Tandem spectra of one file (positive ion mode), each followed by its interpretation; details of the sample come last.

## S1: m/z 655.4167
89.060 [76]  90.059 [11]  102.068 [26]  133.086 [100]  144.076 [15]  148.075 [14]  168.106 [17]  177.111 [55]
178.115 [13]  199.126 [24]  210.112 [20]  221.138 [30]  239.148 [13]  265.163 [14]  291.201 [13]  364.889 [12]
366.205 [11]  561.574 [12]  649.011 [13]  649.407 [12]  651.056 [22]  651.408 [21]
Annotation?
By mass alone: 144.076 C5H10N3O2+, 89.060 C4H9O2+. Often a marker: 89.060 (polyethylene glycol unit); isomers are possible. RT 3.3 min.

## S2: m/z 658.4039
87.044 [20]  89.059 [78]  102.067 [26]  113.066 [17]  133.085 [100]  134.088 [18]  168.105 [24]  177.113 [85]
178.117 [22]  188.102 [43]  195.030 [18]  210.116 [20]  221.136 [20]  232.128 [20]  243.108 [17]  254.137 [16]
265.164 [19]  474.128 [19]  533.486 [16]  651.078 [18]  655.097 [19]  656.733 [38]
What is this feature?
By mass alone: 89.059 C4H9O2+, 87.044 C4H7O2+. Often a marker: 89.059 (polyethylene glycol unit); isomers are possible. RT 3.3 min.

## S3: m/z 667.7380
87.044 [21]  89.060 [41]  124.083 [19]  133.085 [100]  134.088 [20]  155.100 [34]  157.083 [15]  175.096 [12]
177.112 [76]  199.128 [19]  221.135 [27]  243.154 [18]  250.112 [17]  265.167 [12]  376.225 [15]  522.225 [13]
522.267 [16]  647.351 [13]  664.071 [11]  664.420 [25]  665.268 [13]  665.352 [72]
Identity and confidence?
By mass alone: 89.060 C4H9O2+, 87.044 C4H7O2+. Often a marker: 89.060 (polyethylene glycol unit); isomers are possible. RT 3.3 min.

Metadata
Source: Homo sapiens
Instrument: maXis
Study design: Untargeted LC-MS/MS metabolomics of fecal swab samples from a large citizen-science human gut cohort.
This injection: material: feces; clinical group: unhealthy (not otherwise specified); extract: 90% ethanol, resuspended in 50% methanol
Study: AmericanGut3K dataset
